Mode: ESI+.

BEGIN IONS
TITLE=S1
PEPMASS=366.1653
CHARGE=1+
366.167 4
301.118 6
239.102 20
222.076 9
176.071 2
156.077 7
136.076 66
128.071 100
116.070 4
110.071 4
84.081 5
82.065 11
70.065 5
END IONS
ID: By mass alone: 156.077 C6H10N3O2+, 136.076 C8H10NO+, 128.071 C6H10NO2+, 84.081 C5H10N+, 82.065 C5H8N+. Formula: undetermined. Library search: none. RT = 2.1 min

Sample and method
Species: Panthera leo
Acquired on: Q Exactive
This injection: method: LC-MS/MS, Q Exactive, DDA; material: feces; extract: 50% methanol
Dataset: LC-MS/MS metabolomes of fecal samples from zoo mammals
